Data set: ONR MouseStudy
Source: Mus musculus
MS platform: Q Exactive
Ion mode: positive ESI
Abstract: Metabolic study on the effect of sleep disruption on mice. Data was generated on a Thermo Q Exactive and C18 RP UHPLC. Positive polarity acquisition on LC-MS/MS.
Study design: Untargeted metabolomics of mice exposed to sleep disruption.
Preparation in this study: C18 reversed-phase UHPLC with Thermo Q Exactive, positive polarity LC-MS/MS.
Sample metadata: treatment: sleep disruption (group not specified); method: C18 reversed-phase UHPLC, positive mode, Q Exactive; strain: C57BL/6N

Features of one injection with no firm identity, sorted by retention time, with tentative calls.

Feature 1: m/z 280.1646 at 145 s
m/z=70.065, I=4 | m/z=84.081, I=4 | m/z=86.097, I=3 | m/z=120.081, I=4 C8H10N+ | m/z=191.082, I=10 C10H11N2O2+ | m/z=217.098, I=22 C12H13N2O2+ | m/z=234.124, I=10 C12H16N3O2+ | m/z=235.108, I=100 C12H15N2O3+ | m/z=236.111, I=15 | m/z=245.137, I=5
-> Ion formula probably C14H22N3O3+. Estimated probability 0.66.

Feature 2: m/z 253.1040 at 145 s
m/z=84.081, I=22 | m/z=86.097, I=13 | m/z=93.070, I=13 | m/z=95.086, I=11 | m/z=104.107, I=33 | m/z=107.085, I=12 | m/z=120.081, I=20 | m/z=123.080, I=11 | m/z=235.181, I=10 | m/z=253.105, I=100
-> Small ions: 120.081 C8H10N+, 107.085 C8H11+, 104.107 C5H14NO+, 95.086 C7H11+, 93.070 C7H9+. Formula candidates: C9H21N2O2S2+ 0.11. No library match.

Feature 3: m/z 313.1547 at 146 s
m/z=70.066, I=8 C4H8N+ | m/z=84.081, I=11 C5H10N+ | m/z=86.097, I=14 C5H12N+ | m/z=107.049, I=6 C7H7O+ | m/z=120.081, I=100 C8H10N+ | m/z=121.084, I=11 | m/z=123.044, I=8 C7H7O2+ | m/z=166.086, I=7 C9H12NO2+ | m/z=268.096, I=5 C16H14NO3+ | m/z=313.159, I=12
-> [M+H]+ of C18H20N2O3; a weak lead is Phe-Phe, NC(Cc1ccccc1)C(=O)NC(Cc1ccccc1)C(=O)O or something close to it. A better scan would help confirm this. Estimated probability 0.51.
Possible structures for C18H20N2O3 [M+H]+ (probability): Phe-Phe, NC(Cc1ccccc1)C(=O)NC(Cc1ccccc1)C(=O)O 51% | not listed 49%

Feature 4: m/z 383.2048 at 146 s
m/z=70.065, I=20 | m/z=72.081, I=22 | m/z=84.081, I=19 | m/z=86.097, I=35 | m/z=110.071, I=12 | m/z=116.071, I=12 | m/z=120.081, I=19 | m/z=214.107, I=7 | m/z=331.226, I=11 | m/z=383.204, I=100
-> Small ions: 120.081 C8H10N+, 116.071 C5H10NO2+, 86.097 C5H12N+, 84.081 C5H10N+, 72.081 C4H10N+, 70.065 C4H8N+. Formula: undetermined. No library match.

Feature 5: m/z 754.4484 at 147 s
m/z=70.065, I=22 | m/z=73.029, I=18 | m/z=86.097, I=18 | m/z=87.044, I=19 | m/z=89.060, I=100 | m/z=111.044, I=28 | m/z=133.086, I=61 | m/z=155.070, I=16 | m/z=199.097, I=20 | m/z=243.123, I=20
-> Small ions: 89.060 C4H9O2+, 87.044 C4H7O2+, 86.097 C5H12N+, 73.029 C3H5O2+, 70.065 C4H8N+. Formula: undetermined. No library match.

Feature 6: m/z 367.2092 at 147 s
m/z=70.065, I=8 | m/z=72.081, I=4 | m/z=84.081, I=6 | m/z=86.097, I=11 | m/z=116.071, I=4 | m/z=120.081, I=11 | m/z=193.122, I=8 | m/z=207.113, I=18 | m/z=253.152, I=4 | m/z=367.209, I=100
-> Small ions: 120.081 C8H10N+, 116.071 C5H10NO2+, 86.097 C5H12N+, 84.081 C5H10N+, 72.081 C4H10N+, 70.065 C4H8N+. Formula: undetermined. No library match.

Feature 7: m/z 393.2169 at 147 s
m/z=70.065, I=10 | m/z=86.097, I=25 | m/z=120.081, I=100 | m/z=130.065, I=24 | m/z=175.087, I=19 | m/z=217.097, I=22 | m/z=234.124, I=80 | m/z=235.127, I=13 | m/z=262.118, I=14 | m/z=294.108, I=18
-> Small ions: 130.065 C9H8N+, 120.081 C8H10N+, 86.097 C5H12N+, 70.065 C4H8N+. Formula candidates: C24H29N2O3+ 0.36. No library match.

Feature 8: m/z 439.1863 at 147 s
m/z=72.081, I=61 C4H10N+ | m/z=86.097, I=19 C5H12N+ | m/z=147.044, I=25 C9H7O2+ | m/z=201.055, I=100 C12H9O3+ | m/z=204.102, I=27 C12H14NO2+ | m/z=256.060, I=76 C14H10NO4+ | m/z=298.107, I=27 C17H16NO4+ | m/z=323.091, I=62 C19H15O5+ | m/z=422.160, I=41 C24H24NO6+ | m/z=439.186, I=88 C24H27N2O6+ (precursor)
-> Likely formula C24H26N2O6 ([M+H]+, ion C24H27N2O6+). Estimated probability 0.85.

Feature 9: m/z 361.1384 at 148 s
m/z=72.081, I=36 C4H10N+ | m/z=86.097, I=48 C5H12N+ | m/z=212.107, I=27 C14H14NO+ | m/z=256.096, I=65 C15H14NO3+ | m/z=258.112, I=54 C15H16NO3+ | m/z=283.107, I=28 C16H15N2O3+ | m/z=284.091, I=100 C16H14NO4+ | m/z=301.118, I=42 C16H17N2O4+ | m/z=308.091, I=52 C18H14NO4+ | m/z=326.102, I=80 C18H16NO5+
-> Ion formula probably C18H21N2O6+. The call may need more than this one scan. Estimated probability 0.53.

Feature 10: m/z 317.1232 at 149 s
m/z=86.097, I=11 C5H12N+ | m/z=159.092, I=24 C10H11N2+ | m/z=214.098, I=12 C12H12N3O+ | m/z=228.113, I=20 C13H14N3O+ | m/z=271.107, I=14 | m/z=274.118, I=11 C14H16N3O3+ | m/z=285.098, I=12 C14H13N4O3+ | m/z=299.113, I=100 C15H15N4O3+ | m/z=300.117, I=22 | m/z=301.154, I=11
-> Ion formula probably C15H17N4O4+. A better scan would help confirm this. Estimated probability 0.74.

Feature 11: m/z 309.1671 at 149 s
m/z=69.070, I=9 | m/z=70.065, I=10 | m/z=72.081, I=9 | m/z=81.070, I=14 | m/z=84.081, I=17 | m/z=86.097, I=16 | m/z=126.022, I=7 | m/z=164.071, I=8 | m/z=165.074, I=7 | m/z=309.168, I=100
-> Small ions: 86.097 C5H12N+, 84.081 C5H10N+, 81.070 C6H9+, 72.081 C4H10N+, 70.065 C4H8N+, 69.070 C5H9+. Formula: undetermined. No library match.

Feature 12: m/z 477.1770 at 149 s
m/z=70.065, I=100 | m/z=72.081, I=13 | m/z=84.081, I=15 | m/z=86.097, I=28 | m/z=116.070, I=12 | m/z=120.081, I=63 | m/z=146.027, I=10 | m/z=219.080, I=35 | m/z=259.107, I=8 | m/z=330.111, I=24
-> Small ions: 120.081 C8H10N+, 116.070 C5H10NO2+, 86.097 C5H12N+, 84.081 C5H10N+, 72.081 C4H10N+, 70.065 C4H8N+. Formula: undetermined. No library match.

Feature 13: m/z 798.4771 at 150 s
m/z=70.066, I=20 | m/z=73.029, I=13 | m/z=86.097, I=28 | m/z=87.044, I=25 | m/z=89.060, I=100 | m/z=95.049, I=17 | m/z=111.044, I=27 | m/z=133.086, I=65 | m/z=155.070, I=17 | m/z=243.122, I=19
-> Small ions: 89.060 C4H9O2+, 87.044 C4H7O2+, 86.097 C5H12N+, 73.029 C3H5O2+, 70.066 C4H8N+. Formula: undetermined. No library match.

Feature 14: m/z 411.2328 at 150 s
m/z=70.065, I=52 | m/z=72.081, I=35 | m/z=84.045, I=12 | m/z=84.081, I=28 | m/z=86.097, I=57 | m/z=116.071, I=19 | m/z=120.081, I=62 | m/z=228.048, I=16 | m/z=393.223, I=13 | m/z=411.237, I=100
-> Mass differences fit H2O to 393.223. Formula candidates: C17H35N2O9+ 0.57. If right, neutral C17H34N2O9, [M+H]+. If C17H35N2O9+: assigned ions: 393.223 C17H33N2O8+, 120.081 C8H10N+, 116.071 C5H10NO2+, 86.097 C5H12N+, 84.081 C5H10N+, 84.045 C4H6NO+, 72.081 C4H10N+, 70.065 C4H8N+. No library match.

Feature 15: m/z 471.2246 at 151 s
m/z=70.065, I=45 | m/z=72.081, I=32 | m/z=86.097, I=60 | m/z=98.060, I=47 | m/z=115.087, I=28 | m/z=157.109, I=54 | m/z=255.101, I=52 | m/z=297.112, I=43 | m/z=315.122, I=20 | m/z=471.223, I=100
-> Small ions: 115.087 C5H11N2O+, 86.097 C5H12N+, 72.081 C4H10N+, 70.065 C4H8N+. Formula: undetermined. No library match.

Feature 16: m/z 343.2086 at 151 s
m/z=70.066, I=39 C4H8N+ | m/z=72.081, I=37 C4H10N+ | m/z=81.070, I=16 C6H9+ | m/z=84.081, I=36 C5H10N+ | m/z=86.097, I=98 C5H12N+ | m/z=110.071, I=16 C5H8N3+ | m/z=116.070, I=19 C5H10NO2+ | m/z=120.081, I=22 C8H10N+ | m/z=185.165, I=33 C10H21N2O+ | m/z=343.208, I=100 C14H27N6O4+ (precursor)
-> Ion formula probably C14H27N6O4+. The call may need more than this one scan. Estimated probability 0.58.
Possible structures for C14H26N6O4 [M+H]+ (probability): alanylprolylarginine, CC(N)C(=O)N1CCCC1C(=O)NC(CCCN=C(N)N)C(=O)O 30% | not listed 70%

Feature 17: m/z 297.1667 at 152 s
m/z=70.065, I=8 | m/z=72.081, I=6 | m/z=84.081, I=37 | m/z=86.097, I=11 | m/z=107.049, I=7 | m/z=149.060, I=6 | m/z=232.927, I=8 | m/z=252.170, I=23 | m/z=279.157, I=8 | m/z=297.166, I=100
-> Mass differences fit H2O to 279.157. Small ions: 86.097 C5H12N+, 84.081 C5H10N+, 72.081 C4H10N+, 70.065 C4H8N+. Formula: undetermined. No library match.

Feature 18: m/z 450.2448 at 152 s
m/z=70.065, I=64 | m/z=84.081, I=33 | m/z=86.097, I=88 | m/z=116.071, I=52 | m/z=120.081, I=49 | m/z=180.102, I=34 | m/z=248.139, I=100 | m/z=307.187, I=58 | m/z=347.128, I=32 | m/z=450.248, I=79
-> Small ions: 120.081 C8H10N+, 116.071 C5H10NO2+, 86.097 C5H12N+, 84.081 C5H10N+, 70.065 C4H8N+. Formula: undetermined. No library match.

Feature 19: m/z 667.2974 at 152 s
m/z=86.097, I=9 C5H12N+ | m/z=140.071, I=34 C7H10NO2+ | m/z=148.076, I=33 C9H10NO+ | m/z=287.139, I=31 C16H19N2O3+ | m/z=305.149, I=100 C16H21N2O4+ | m/z=306.152, I=18 | m/z=327.133, I=27 C18H19N2O4+ | m/z=341.150, I=15 C19H21N2O4+ | m/z=482.229, I=40 C26H32N3O6+ | m/z=483.231, I=12
-> Likely formula C34H42N4O10 ([M+H]+, ion C34H43N4O10+). Estimated probability 0.76.
Possible structures for C34H42N4O10 [M+H]+ (probability): COC(=O)C1C(=O)c2c([nH]c(CC3NC(=O)C(C)=C3CCO)c2C)C1c1[nH]c(CC2NC(=O)C(C(O)CO)=C2C)c(C)c1CCC(=O)O (in silico) 7% | Cc1c(C=O)[nH]c(Cc2[nH]c3c(c2C)C(=O)C(C(=O)O)C3c2[nH]c(CC3NC(=O)C(C(O)CO)C3C)c(C)c2CCC(=O)O)c1CCO (in silico) 3% | not listed 90%

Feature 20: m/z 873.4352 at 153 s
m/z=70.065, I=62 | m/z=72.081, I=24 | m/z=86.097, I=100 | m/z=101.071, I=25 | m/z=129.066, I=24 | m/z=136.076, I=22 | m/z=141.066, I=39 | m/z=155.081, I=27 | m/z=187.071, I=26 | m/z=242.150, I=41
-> Small ions: 141.066 C6H9N2O2+, 136.076 C8H10NO+, 129.066 C5H9N2O2+, 101.071 C4H9N2O+, 86.097 C5H12N+, 72.081 C4H10N+, 70.065 C4H8N+. Formula: undetermined. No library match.

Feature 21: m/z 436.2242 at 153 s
m/z=70.065, I=55 C4H8N+ | m/z=72.081, I=57 C4H10N+ | m/z=84.081, I=36 C5H10N+ | m/z=86.097, I=100 C5H12N+ | m/z=116.071, I=31 C5H10NO2+ | m/z=120.081, I=37 C8H10N+ | m/z=324.190, I=19 | m/z=348.123, I=55 C21H18NO4+ | m/z=419.197, I=23 C25H27N2O4+ | m/z=436.222, I=86 C25H30N3O4+ (precursor)
-> Likely formula C25H29N3O4 ([M+H]+, ion C25H30N3O4+). Estimated probability 0.86.
Possible structures for C25H29N3O4 [M+H]+ (probability): Cadabicine, O=C1C=Cc2ccc(O)c(c2)Oc2ccc(cc2)C=CC(=O)NCCCNCCCCN1 22% | O=C1C=Cc2ccc(cc2)Oc2cc(ccc2O)C=CC(=O)NCCCNCCCCN1 (in silico) 6% | not listed 72%

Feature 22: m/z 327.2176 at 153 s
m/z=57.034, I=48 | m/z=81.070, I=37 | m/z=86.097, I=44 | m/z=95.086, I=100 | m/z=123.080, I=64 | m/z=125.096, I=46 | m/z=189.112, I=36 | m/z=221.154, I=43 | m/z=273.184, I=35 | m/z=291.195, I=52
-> Small ions: 95.086 C7H11+, 86.097 C5H12N+, 81.070 C6H9+, 57.034 C3H5O+. Formula: undetermined. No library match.

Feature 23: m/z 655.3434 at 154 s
m/z=70.065, I=46 C4H8N+ | m/z=72.081, I=27 C4H10N+ | m/z=86.097, I=42 C5H12N+ | m/z=116.071, I=16 C5H10NO2+ | m/z=120.081, I=17 C8H10N+ | m/z=358.137, I=24 | m/z=411.200, I=17 | m/z=457.209, I=34 | m/z=556.275, I=44 | m/z=655.344, I=100 C31H48N6NaO8+ (precursor)
-> Ion formula probably C31H48N6NaO8+. Estimated probability 0.68.

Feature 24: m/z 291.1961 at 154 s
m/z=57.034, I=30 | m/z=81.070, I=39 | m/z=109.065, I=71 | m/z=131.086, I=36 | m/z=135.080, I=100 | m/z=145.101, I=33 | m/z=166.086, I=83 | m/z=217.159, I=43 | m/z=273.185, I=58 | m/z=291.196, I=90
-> Mass differences fit H2O to 273.185. Small ions: 145.101 C11H13+, 131.086 C10H11+, 81.070 C6H9+, 57.034 C3H5O+. Formula: undetermined. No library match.

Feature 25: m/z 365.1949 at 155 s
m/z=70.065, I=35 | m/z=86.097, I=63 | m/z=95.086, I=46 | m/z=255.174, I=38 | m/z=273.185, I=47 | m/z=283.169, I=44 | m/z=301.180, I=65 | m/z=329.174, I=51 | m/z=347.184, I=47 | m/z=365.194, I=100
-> Mass differences fit H2O to 347.184, 2 H2O to 329.174, CH2O2 + H2O to 301.180. Small ions: 95.086 C7H11+, 86.097 C5H12N+, 70.065 C4H8N+. Formula: undetermined. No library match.

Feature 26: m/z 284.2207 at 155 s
m/z=70.065, I=25 C4H8N+ | m/z=81.070, I=6 C6H9+ | m/z=84.081, I=8 C5H10N+ | m/z=119.085, I=5 C9H11+ | m/z=126.091, I=5 C7H12NO+ | m/z=168.102, I=7 C9H14NO2+ | m/z=248.200, I=5 C16H26NO+ | m/z=266.211, I=11 C16H28NO2+ | m/z=267.158, I=11 | m/z=284.222, I=100 C16H30NO3+ (precursor)
-> Likely formula C16H29NO3 ([M+H]+, ion C16H30NO3+). Estimated probability 0.71.

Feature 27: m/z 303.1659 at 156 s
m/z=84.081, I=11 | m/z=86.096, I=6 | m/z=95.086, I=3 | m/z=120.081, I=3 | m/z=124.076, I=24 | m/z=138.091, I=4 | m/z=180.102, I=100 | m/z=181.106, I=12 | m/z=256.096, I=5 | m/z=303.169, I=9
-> Formula candidates: C12H23N4O5+ 0.53. If right, neutral C12H22N4O5, [M+H]+. If C12H23N4O5+: assigned ions: 180.102 C10H14NO2+, 124.076 C7H10NO+, 86.096 C5H12N+, 84.081 C5H10N+. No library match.

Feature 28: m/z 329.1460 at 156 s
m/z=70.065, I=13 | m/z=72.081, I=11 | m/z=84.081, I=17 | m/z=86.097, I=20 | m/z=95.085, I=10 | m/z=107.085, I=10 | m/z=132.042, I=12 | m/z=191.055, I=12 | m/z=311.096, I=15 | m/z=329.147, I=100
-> Small ions: 107.085 C8H11+, 95.085 C7H11+, 86.097 C5H12N+, 84.081 C5H10N+, 72.081 C4H10N+, 70.065 C4H8N+. Formula: undetermined. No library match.

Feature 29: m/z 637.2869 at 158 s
m/z=140.071, I=37 C7H10NO2+ | m/z=164.071, I=59 C9H10NO2+ | m/z=166.086, I=81 C9H12NO2+ | m/z=311.138, I=98 C18H19N2O3+ | m/z=312.144, I=34 | m/z=313.154, I=34 C18H21N2O3+ | m/z=337.118, I=28 C19H17N2O4+ | m/z=339.134, I=26 C19H19N2O4+ | m/z=452.218, I=100 C25H30N3O5+ | m/z=453.221, I=29
-> Ion formula probably C33H41N4O9+. Estimated probability 0.74.

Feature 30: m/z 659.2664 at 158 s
m/z=70.065, I=56 C4H8N+ | m/z=72.081, I=34 C4H10N+ | m/z=84.081, I=24 C5H10N+ | m/z=86.097, I=100 C5H12N+ | m/z=120.081, I=28 C8H10N+ | m/z=136.076, I=27 C8H10NO+ | m/z=163.060, I=56 | m/z=329.147, I=25 | m/z=335.136, I=72 | m/z=615.278, I=63 C32H40N4NaO7+
-> Ion formula probably C33H40N4NaO9+. This ion alone may not settle the call. Estimated probability 0.66.

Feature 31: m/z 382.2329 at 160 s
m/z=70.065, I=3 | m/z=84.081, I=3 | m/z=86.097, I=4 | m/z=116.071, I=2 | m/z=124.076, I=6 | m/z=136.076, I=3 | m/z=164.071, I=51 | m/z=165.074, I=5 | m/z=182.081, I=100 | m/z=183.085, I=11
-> Formula candidates: C19H32N3O5+ 0.55. If right, neutral C19H31N3O5, [M+H]+. If C19H32N3O5+: assigned ions: 182.081 C9H12NO3+, 164.071 C9H10NO2+, 124.076 C7H10NO+. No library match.

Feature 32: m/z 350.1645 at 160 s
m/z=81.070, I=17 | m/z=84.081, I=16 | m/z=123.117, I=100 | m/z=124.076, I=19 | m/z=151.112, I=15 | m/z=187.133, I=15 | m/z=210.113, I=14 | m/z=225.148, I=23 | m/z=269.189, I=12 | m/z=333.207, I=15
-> Small ions: 123.117 C9H15+, 84.081 C5H10N+, 81.070 C6H9+. Formula: undetermined. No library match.

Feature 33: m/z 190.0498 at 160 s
m/z=73.029, I=3 | m/z=105.963, I=3 | m/z=116.966, I=4 | m/z=139.982, I=7 | m/z=144.044, I=2 | m/z=162.055, I=100 C9H8NO2+ | m/z=162.091, I=2 | m/z=163.059, I=9 | m/z=167.977, I=11 | m/z=190.050, I=83 C10H8NO3+ (precursor)
-> Likely Kynurenic acid, O=C(O)c1cc(=O)c2ccccc2[nH]1 or a close isomer (C10H7NO3, [M+H]+). Class: Quinolines and derivatives. Estimated probability 0.75.
Possible structures for C10H7NO3 [M+H]+ (probability): Kynurenic acid, O=C(O)c1cc(=O)c2ccccc2[nH]1 38% | not listed 62%

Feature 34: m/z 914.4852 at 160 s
m/z=70.065, I=60 C4H8N+ | m/z=72.081, I=29 C4H10N+ | m/z=86.097, I=100 C5H12N+ | m/z=116.071, I=11 C5H10NO2+ | m/z=157.134, I=9 C8H17N2O+ | m/z=185.129, I=9 C9H17N2O2+ | m/z=187.108, I=57 C8H15N2O3+ | m/z=217.118, I=20 C9H17N2O4+ | m/z=284.085, I=12 | m/z=302.098, I=10
-> Ion formula probably C40H68N9O15+. A better scan would help confirm this. Estimated probability 0.76.
